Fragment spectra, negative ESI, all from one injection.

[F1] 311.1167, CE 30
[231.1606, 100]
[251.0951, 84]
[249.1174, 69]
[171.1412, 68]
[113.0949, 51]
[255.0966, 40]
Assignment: Ion formula probably C12H23O7S-. This scan alone may not settle the call. Retention 252 s.

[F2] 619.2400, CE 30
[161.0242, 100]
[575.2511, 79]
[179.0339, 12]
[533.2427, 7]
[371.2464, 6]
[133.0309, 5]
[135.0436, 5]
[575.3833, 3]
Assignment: Ion formula probably C31H39O13-. (p = 0.60). Retention 253 s.
Peak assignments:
575.2511 C30H39O11- (loss of CO2)
179.0339 C9H7O4-
161.0242 C9H5O3-

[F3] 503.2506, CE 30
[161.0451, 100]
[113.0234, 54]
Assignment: Ion formula probably C24H39O11-. This scan alone may not settle the call. (p = 0.87). Retention 253 s.
Peak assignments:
161.0451 C6H9O5-
113.0234 C5H5O3-

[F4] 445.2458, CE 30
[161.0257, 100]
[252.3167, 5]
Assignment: Ion formula probably C22H37O9-. Another ion of the same compound would help confirm this. Retention 254 s.

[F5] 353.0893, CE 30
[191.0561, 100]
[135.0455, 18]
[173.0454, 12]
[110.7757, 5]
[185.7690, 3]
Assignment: Ion formula C16H17O9-; adduct and structure open. Likely class: Organooxygen compounds. Possibly formed in the source. (p = 1.00). Retention 255 s.
Peak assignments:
191.0561 C7H11O6-
173.0454 C7H9O5-
135.0455 C8H7O2-

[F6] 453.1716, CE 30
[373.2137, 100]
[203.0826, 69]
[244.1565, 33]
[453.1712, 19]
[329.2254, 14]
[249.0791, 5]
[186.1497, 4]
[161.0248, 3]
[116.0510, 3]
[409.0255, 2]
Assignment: C21H29N2O7S-; most likely C21H30N2O7S as [M-H]-. No structure assigned. (p = 0.84). Retention 257 s.
Peak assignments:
453.1712 C21H29N2O7S- precursor
373.2137 C21H29N2O4- (loss of SO3)
203.0826 C11H11N2O2-
Ranked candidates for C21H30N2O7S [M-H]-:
O=C(CCCCCCCCCOS(=O)(=O)O)NC(Cc1c[nH]c2ccccc12)C(=O)O (in silico) 0.13
CC(CCCCCCCC(=O)NC(Cc1c[nH]c2ccccc12)C(=O)O)OS(=O)(=O)O (in silico) 0.05
other 0.82

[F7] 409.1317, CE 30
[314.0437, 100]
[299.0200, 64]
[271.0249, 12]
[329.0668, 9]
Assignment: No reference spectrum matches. Tentative formulas, best first: C24H17N4O3-, score 0.60. The first would be C24H18N4O3 as [M-H]-. The spectrum may be mixed. Retention 259 s.

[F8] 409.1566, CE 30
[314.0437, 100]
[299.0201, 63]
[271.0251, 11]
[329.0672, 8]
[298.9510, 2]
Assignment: Likely multiply charged ion. Another ion of the same compound would help confirm this. (p = 0.90) The spectrum may be mixed. Retention 260 s.

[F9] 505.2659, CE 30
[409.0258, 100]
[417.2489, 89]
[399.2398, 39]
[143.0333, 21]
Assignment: Ion formula probably C24H41O11-. This scan alone may not settle the call. (p = 0.83). Retention 261 s.
Peak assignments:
417.2489 C21H37O8- (loss of C3H4O3)
399.2398 C21H35O7-

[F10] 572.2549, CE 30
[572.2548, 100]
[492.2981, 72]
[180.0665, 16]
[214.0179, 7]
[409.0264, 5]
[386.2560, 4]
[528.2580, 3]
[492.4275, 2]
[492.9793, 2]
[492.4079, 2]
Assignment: C27H42NO10S-; most likely C27H43NO10S as [M-H]-. No structure assigned. Retention 261 s.

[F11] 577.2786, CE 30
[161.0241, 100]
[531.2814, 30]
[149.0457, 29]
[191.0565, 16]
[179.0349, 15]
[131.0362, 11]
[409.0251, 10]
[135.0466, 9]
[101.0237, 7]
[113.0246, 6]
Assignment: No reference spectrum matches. No confident formula. Low-mass fragments fit 113.0246 C5H5O3-, 101.0237 C4H5O3-. Retention 263 s.

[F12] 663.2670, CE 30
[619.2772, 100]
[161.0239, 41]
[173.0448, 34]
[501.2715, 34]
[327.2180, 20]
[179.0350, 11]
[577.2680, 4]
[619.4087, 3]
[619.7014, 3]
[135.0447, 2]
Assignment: Ion formula probably C33H43O14-. (p = 0.80). Retention 263 s.
Peak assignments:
619.2772 C32H43O12- (loss of CO2)
327.2180 C18H31O5-
179.0350 C9H7O4-
173.0448 C7H9O5-
161.0239 C9H5O3-

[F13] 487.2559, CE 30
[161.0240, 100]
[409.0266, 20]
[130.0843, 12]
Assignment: Ion formula probably C24H39O10-. Another ion of the same compound would help confirm this. (p = 0.67). Retention 263 s.
Peak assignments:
161.0240 C9H5O3-

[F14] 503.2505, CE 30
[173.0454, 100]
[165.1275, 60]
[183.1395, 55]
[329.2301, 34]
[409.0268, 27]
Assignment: Ion formula probably C24H39O11-. (p = 0.72). Retention 264 s.
Peak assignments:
183.1395 C11H19O2-
173.0454 C7H9O5-
165.1275 C11H17O-

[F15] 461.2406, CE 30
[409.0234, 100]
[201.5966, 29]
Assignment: Ion formula probably C22H37O10-. This scan alone may not settle the call. Much of the strong signal is not assigned to this ion. Retention 264 s.

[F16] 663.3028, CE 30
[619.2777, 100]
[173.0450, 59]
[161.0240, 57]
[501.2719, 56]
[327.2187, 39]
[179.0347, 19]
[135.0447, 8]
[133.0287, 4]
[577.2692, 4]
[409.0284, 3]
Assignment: C34H47O13-; most likely C34H48O13 as [M-H]-. No structure assigned. The spectrum may be mixed. Retention 264 s.

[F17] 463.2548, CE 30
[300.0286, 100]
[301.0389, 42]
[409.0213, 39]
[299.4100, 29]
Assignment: Ion formula probably C22H39O10-. This scan alone may not settle the call. Much of the strong signal is not assigned to this ion. Retention 264 s.

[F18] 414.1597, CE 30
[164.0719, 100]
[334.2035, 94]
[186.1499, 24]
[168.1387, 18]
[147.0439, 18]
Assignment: Ion formula probably C19H28NO7S-. Likely class: Carboxylic acids and derivatives. (p = 0.89). Retention 264 s.
Peak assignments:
186.1499 C10H20NO2-
168.1387 C10H18NO-
164.0719 C9H10NO2-
147.0439 C9H7O2-

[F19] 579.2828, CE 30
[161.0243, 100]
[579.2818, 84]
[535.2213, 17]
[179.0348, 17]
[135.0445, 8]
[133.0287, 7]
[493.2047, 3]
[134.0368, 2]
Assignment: Tentatively CC(C)C1(O)CCC2(C)C(OC3OC(COC(=O)C=Cc4ccc(O)c(O)c4)C(O)C(O)C3O)CCC(C)(O)C2C1 or a related isomer (C30H44O11, [M-H]-). Likely class: Prenol lipids. (p = 0.51). Retention 265 s.
Peak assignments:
579.2818 C30H43O11- precursor
179.0348 C9H7O4-
161.0243 C9H5O3-
135.0445 C8H7O2-
133.0287 C8H5O2-
Ranked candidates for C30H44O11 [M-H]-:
CC(C)C1(O)CCC2(C)C(OC3OC(COC(=O)C=Cc4ccc(O)c(O)c4)C(O)C(O)C3O)CCC(C)(O)C2C1 0.32
CC(C)C1CCC2(C)C(O)CCC(C)(O)C2C1OC1OC(COC(=O)C=Cc2ccc(O)c(O)c2)C(O)C(O)C1O (in silico) 0.04
other 0.64

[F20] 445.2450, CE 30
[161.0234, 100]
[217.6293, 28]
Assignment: Ion formula probably C22H37O9-. Another ion of the same compound would help confirm this. (p = 0.62). Retention 265 s.
Peak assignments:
161.0234 C9H5O3-

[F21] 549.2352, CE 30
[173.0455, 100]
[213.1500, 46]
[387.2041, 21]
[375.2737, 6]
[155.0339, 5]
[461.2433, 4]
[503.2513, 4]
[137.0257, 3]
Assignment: C28H37O11-; most likely C28H38O11 as [M-H]-. No structure assigned. (p = 0.71). Retention 265 s.
Peak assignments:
213.1500 C12H21O3-
173.0455 C7H9O5-
155.0339 C7H7O4-

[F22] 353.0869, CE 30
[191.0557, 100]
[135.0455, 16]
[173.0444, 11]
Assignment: Chlorogenic Acid, O=C(C=Cc1ccc(O)c(O)c1)OC1CC(O)(C(=O)O)CC(O)C1O or a close isomer (C16H18O9, [M-H]-). Likely class: Organooxygen compounds. (p = 0.97). Retention 266 s.
Peak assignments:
191.0557 C7H11O6-
173.0444 C7H9O5-
135.0455 C8H7O2-
Ranked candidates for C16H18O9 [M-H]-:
Chlorogenic Acid, O=C(C=Cc1ccc(O)c(O)c1)OC1CC(O)(C(=O)O)CC(O)C1O 0.44
other 0.56

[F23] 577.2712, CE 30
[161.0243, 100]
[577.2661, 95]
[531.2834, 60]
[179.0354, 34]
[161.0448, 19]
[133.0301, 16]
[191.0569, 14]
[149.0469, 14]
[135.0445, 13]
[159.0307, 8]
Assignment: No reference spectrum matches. Tentative formulas, best first: C28H41N4O7S-, score 0.09. Low-mass fragments fit 149.0469 C6H5N4O-. Retention 267 s.

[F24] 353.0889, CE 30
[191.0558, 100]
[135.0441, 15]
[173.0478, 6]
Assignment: Chlorogenic Acid, O=C(C=Cc1ccc(O)c(O)c1)OC1CC(O)(C(=O)O)CC(O)C1O or a close isomer (C16H18O9, [M-H]-). Likely class: Organooxygen compounds. (p = 0.97). Retention 268 s.
Peak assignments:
191.0558 C7H11O6-
135.0441 C8H7O2-
Ranked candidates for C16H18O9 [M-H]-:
Chlorogenic Acid, O=C(C=Cc1ccc(O)c(O)c1)OC1CC(O)(C(=O)O)CC(O)C1O 0.44
other 0.56

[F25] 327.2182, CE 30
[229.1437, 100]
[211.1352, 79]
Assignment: Probably FA 18:2;O3, C18H32O5, as [M-H]-. (p = 0.72). Retention 270 s.
Peak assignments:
229.1437 C12H21O4- (loss of C6H10O)

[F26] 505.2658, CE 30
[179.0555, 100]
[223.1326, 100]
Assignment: Ion formula probably C24H41O11-. This scan alone may not settle the call. (p = 0.75). Retention 271 s.
Peak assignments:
223.1326 C13H19O3-
179.0555 C6H11O6-

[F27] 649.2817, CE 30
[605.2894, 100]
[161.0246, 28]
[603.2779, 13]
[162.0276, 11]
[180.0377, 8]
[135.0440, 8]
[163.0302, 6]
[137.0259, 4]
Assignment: Ion formula probably C33H43O13-. What was isolated is the M+2 isotope of that ion. Retention 278 s.

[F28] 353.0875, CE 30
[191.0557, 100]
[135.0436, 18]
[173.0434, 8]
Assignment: Chlorogenic Acid, O=C(C=Cc1ccc(O)c(O)c1)OC1CC(O)(C(=O)O)CC(O)C1O or a close isomer (C16H18O9, [M-H]-). Likely class: Organooxygen compounds. (p = 0.97). Retention 279 s.
Peak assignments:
191.0557 C7H11O6-
Ranked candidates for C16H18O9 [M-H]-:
Chlorogenic Acid, O=C(C=Cc1ccc(O)c(O)c1)OC1CC(O)(C(=O)O)CC(O)C1O 0.44
other 0.56

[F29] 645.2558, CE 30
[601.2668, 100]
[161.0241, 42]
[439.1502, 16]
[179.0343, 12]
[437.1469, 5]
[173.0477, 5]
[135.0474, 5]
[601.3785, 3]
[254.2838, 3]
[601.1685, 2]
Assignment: Ion formula probably C33H41O13-. (p = 0.67). Retention 279 s.
Peak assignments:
601.2668 C32H41O11- (loss of CO2)
179.0343 C9H7O4-
161.0241 C9H5O3-

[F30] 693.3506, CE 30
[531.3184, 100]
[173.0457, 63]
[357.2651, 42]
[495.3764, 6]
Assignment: Ion formula probably C36H53O13-. (p = 0.83). Retention 279 s.
Peak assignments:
531.3184 C27H47O10-
357.2651 C20H37O5-
173.0457 C7H9O5-

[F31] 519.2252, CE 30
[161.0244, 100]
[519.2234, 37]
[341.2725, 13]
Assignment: Ion formula probably C27H35O10-. This scan alone may not settle the call. (p = 0.71). Retention 281 s.
Peak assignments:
519.2234 C27H35O10- precursor
161.0244 C9H5O3-

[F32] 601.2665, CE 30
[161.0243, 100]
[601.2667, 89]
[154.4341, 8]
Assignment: Ion formula probably C32H41O11-. Another ion of the same compound would help confirm this. (p = 0.78). Retention 281 s.
Peak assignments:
601.2667 C32H41O11- precursor
161.0243 C9H5O3-

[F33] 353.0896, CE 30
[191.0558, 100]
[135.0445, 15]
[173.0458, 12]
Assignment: Chlorogenic Acid, O=C(C=Cc1ccc(O)c(O)c1)OC1CC(O)(C(=O)O)CC(O)C1O or a close isomer (C16H18O9, [M-H]-). Likely class: Organooxygen compounds. (p = 0.97). Retention 282 s.
Peak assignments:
191.0558 C7H11O6-
173.0458 C7H9O5-
135.0445 C8H7O2-
Ranked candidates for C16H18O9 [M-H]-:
Chlorogenic Acid, O=C(C=Cc1ccc(O)c(O)c1)OC1CC(O)(C(=O)O)CC(O)C1O 0.44
other 0.56

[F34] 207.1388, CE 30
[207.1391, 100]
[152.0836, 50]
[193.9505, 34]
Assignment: Ion formula probably C13H19O2-. This scan alone may not settle the call. (p = 0.80). Retention 285 s.
Peak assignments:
207.1391 C13H19O2- precursor
152.0836 C9H12O2-•

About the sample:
Source: Ipomoea batatas
Instrument: Shimadzu LCMS-9030
Material: leaves
Extract: 80% methanol
Method: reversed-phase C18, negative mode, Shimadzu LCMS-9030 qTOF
Strain: Bellevue
Run details: sample source: leaves Biological Replication; chromatography: Reversed phase; Shim pack Velox C18 (100 x 2.1 mm, 2.7 um)
Project: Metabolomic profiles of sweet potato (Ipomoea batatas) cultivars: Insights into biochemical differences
